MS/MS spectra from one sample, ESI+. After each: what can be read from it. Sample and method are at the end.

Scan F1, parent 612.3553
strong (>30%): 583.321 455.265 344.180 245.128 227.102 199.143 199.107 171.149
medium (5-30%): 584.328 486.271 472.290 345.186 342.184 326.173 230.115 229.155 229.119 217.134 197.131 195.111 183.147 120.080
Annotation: Low-mass fragments fit 120.080 C8H10N+. Possible markers: 120.080 (phenylalanine immonium). RT 5.3 min.

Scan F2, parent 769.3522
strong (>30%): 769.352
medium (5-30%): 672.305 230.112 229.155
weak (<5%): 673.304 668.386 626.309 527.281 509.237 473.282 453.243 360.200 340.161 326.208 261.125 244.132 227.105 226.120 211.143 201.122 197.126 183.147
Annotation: C39H50N6NaO9+; most likely C39H50N6O9 as [M+Na]+. No structure assigned. This ion alone may not settle the call. Confidence 0.75. RT 5.3 min.
Annotated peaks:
- m/z 183.147 C8H20N2NaO+
- m/z 244.132 C15H18NO2+
- m/z 769.352 C39H50N6NaO9+ (precursor)

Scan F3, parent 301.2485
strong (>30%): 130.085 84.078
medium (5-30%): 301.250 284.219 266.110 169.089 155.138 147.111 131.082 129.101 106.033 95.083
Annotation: [M+H]+ of C16H32N2O3; best candidate, uncertain: Lys-C10:0, CCCCCCCCCC(=O)NC(CCCCN)C(=O)O. Likely class: Carboxylic acids and derivatives. Confidence 0.56. RT 5.4 min.
Ranked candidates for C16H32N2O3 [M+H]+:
- 0.56 Lys-C10:0, CCCCCCCCCC(=O)NC(CCCCN)C(=O)O
- 0.44 none of these
Annotated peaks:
- m/z 129.101 C6H13N2O+
- m/z 130.085 C6H12NO2+
- m/z 131.082 C5H11N2O2+
- m/z 147.111 C6H15N2O2+
- m/z 284.219 C16H30NO3+
- m/z 301.250 C16H33N2O3+ (precursor)

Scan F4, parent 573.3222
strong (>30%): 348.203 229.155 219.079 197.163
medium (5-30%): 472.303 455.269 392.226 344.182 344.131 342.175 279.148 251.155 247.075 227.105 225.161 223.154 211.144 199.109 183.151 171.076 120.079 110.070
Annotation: Ion formula probably C25H45N6O9+. Confidence 0.51. RT 5.5 min.
Annotated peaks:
- m/z 110.070 C5H8N3+
- m/z 120.079 C8H10N+
- m/z 171.076 C7H11N2O3+
- m/z 197.163 C11H21N2O+
- m/z 211.144 C11H19N2O2+
- m/z 219.079 C16H11O+
- m/z 225.161 C17H21+
- m/z 251.155 C17H19N2+
- m/z 279.148 C18H19N2O+
- m/z 344.131 C15H22NO8+
- m/z 344.182 C15H26N3O6+
- m/z 455.269 C18H39N4O9+
- m/z 472.303 C23H42N3O7+

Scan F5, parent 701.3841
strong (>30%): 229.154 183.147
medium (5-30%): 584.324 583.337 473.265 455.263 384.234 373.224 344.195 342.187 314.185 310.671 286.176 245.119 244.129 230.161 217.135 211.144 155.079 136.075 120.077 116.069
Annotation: Low-mass fragments fit 116.069 C5H10NO2+. Ranked ion formulas (unconfirmed): C38H52F3N4O5+, score 0.18. RT 5.9 min.

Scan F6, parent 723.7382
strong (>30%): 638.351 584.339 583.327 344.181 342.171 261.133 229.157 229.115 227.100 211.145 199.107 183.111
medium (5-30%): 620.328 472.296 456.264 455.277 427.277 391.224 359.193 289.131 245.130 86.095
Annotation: Low-mass fragments fit 86.095 C5H12N+. Possible markers: 86.095 (leucine or isoleucine immonium). RT 5.9 min.

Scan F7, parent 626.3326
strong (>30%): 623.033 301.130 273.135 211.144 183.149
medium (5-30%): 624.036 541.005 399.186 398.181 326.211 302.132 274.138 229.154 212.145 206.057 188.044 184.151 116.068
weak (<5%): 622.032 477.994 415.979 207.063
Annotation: C31H44N7O7+; most likely C31H43N7O7 as [M+H]+. No structure assigned. Confidence 0.94. RT 6.0 min.
Annotated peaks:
- m/z 183.149 C10H19N2O+
- m/z 188.044 C9H6N3O2+
- m/z 211.144 C11H19N2O2+
- m/z 229.154 C11H21N2O3+
- m/z 398.181 C20H24N5O4+

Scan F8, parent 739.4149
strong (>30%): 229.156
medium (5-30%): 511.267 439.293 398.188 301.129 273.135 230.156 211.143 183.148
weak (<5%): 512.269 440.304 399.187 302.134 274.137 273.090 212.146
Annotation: C37H55N8O8+; most likely C37H54N8O8 as [M+H]+. No structure assigned. Confidence 0.81. RT 6.1 min.
Annotated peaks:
- m/z 183.148 C10H19N2O+
- m/z 211.143 C11H19N2O2+

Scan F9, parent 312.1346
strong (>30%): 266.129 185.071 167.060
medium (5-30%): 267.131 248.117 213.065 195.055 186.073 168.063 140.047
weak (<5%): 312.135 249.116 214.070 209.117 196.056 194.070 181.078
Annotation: [M+H]+ of C17H17N3O3; best candidate, uncertain: CC(C)C(NC(=O)c1cc2c(cn1)[nH]c1ccccc12)C(=O)O. Confidence 0.58. RT 6.1 min.
Ranked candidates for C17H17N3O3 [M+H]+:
- 0.58 CC(C)C(NC(=O)c1cc2c(cn1)[nH]c1ccccc12)C(=O)O
- 0.05 CC(C)C(NC(=O)c1nccc2c1[nH]c1ccccc12)C(=O)O (in silico)
- 0.37 none of these
Annotated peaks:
- m/z 167.060 C11H7N2+
- m/z 185.071 C11H9N2O+
- m/z 195.055 C12H7N2O+
- m/z 213.065 C12H9N2O2+
- m/z 248.117 C16H14N3+
- m/z 266.129 C16H16N3O+
- m/z 312.135 C17H18N3O3+ (precursor)

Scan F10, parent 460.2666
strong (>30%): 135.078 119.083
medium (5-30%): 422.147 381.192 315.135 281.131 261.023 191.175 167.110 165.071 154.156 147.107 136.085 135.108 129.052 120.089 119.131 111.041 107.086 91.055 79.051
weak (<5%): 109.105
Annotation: The ion is C26H38NO6+. This scan alone may not settle the call. Much of the strong signal is not assigned to this ion. RT 6.2 min.

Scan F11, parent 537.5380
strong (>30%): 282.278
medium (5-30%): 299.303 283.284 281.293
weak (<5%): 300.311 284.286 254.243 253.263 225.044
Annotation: Tentatively N-[2-(hexadecanoylamino)ethyl]hexadecanamide, CCCCCCCCCCCCCCCC(=O)NCCNC(=O)CCCCCCCCCCCCCCC or a related isomer (C34H68N2O2, [M+H]+). Likely class: Fatty Acyls. Confidence 0.67. RT 6.4 min.
Ranked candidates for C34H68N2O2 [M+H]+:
- 0.67 N-[2-(hexadecanoylamino)ethyl]hexadecanamide, CCCCCCCCCCCCCCCC(=O)NCCNC(=O)CCCCCCCCCCCCCCC
- 0.33 none of these
Annotated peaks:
- m/z 281.293 C18H37N2+
- m/z 282.278 C18H36NO+
- m/z 299.303 C18H39N2O+

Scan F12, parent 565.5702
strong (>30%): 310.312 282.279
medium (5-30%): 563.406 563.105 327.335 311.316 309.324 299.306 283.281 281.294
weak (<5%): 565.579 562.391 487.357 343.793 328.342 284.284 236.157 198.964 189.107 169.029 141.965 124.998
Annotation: The ion is C36H73N2O2+. Likely class: Fatty Acyls. This scan alone may not settle the call. Confidence 0.98. RT 6.4 min.
Annotated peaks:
- m/z 281.294 C18H37N2+
- m/z 282.279 C18H36NO+
- m/z 299.306 C18H39N2O+
- m/z 309.324 C20H41N2+
- m/z 327.335 C20H43N2O+

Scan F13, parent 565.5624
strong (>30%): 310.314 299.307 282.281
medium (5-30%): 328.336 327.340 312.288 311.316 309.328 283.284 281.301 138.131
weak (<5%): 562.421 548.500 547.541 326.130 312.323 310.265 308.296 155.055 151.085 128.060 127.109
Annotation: The ion is C36H73N2O2+. This scan alone may not settle the call. RT 6.4 min.

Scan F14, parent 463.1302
strong (>30%): 299.063 281.054 225.043 223.063 207.032
medium (5-30%): 357.066 355.052 301.060 300.061 285.009 283.046 282.053 267.002 227.043 227.025 226.047 224.062 208.034 149.040
weak (<5%): 268.991 267.996 167.057
Annotation: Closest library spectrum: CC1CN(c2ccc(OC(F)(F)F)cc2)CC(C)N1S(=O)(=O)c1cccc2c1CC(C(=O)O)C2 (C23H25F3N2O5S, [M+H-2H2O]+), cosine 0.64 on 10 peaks; too weak to name it. RT 6.5 min.

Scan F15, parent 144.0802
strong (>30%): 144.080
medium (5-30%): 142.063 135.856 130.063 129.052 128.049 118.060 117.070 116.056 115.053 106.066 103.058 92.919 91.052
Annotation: The ion is C10H10N+. RT 6.5 min.

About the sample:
Source: Staphylococcus aureus
Instrument: impact
Study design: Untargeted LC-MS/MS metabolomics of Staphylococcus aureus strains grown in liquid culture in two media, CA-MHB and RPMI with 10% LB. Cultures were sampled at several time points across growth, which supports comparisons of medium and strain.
Sample metadata: method: positive polarity, MS2; time: 2.25 h; medium: CA-MHB; strain: D592
Title: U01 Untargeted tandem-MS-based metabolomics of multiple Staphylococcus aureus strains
